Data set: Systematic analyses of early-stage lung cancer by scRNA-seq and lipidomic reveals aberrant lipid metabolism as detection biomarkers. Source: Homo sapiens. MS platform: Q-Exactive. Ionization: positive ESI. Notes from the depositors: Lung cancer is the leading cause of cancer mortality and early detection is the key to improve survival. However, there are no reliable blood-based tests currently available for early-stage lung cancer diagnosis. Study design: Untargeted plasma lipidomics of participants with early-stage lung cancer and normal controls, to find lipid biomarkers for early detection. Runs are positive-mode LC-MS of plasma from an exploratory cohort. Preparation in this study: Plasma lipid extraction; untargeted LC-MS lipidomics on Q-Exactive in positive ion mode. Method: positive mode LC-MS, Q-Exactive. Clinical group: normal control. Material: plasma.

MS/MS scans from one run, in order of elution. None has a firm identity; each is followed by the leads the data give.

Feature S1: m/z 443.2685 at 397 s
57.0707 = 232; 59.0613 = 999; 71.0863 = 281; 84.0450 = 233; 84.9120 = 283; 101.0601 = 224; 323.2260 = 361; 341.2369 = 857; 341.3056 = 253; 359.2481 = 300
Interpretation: Small ions: 84.0450 C4H6NO+, 71.0863 C5H11+, 59.0613 C2H7N2+, 57.0707 C4H9+. Possible markers: 84.0450 (glutamate or glutamine fragment). Candidate ion formulas, none certain: C21H39N4O4S+, score 0.20. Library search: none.

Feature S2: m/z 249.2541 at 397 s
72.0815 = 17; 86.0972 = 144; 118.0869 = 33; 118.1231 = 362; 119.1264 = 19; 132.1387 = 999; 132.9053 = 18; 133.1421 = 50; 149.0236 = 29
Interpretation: Small ions: 132.1387 C7H18NO+, 118.1231 C6H16NO+. Formula: undetermined. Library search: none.

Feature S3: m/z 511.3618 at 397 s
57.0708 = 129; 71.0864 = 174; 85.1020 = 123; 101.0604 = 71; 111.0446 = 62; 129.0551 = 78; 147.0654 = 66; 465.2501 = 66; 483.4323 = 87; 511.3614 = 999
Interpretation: Small ions: 85.1020 C6H13+, 71.0864 C5H11+, 57.0708 C4H9+. Formula: undetermined. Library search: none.

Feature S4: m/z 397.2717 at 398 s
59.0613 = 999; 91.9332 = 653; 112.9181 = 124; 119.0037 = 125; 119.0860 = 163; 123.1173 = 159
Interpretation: Best ion formula, uncertain: C21H42KO4+. Another ion of the same compound would help confirm this. Much of the strong signal is not assigned to this ion.

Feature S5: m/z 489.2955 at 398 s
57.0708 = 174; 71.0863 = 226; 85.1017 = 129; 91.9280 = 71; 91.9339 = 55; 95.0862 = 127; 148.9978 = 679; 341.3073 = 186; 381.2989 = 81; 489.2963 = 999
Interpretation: C23H47NaO7P+; most likely C23H47O7P as [M+Na]+. No structure assigned. Likely class: Glycerophospholipids.
Annotated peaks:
- m/z 489.2963 precursor
- m/z 381.2989 C21H42NaO4+
- m/z 341.3073 C21H41O3+
- m/z 148.9978 C2H7NaO4P+
- m/z 95.0862 C7H11+
- m/z 85.1017 C6H13+
- m/z 71.0863 C5H11+
- m/z 57.0708 C4H9+
Ranked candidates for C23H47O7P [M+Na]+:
- CCCCCCCCCCCCCCCCCC(=O)OCC(O)COP(=O)(OC)OC (in silico): 0.13
- CCCCCCCCCCCCCCCCCC(=O)OCC(O)COP(=O)(O)OCC (in silico): 0.07
- something else: 0.80

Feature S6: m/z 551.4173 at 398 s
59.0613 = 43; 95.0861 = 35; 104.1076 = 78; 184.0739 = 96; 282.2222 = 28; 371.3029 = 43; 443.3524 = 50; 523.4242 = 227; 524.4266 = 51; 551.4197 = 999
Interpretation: Best ion formula, uncertain: C28H60N2O6P+.
Annotated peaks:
- m/z 551.4197 precursor
- m/z 523.4242 C27H60N2O5P+ (CO lost)
- m/z 104.1076 C5H14NO+
- m/z 95.0861 C7H11+
- m/z 59.0613 C2H7N2+
Ranked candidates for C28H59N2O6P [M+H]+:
- CCCCCCCCCCCCCCCCCC(=O)NCC(COP(=O)([O-])OCC[N+](C)(C)C)OCC: 0.17
- something else: 0.83

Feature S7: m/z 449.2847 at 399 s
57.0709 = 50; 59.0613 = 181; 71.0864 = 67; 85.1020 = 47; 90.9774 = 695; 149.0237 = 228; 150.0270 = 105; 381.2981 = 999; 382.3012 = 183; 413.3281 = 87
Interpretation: Small ions: 71.0864 C5H11+, 59.0613 C2H7N2+, 57.0709 C4H9+. Formula: undetermined. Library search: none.

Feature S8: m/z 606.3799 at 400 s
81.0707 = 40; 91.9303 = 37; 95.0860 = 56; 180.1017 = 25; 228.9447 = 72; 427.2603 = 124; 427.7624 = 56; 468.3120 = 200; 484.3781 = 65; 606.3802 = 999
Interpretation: Small ions: 95.0860 C7H11+, 81.0707 C6H9+. Formula: undetermined. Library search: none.
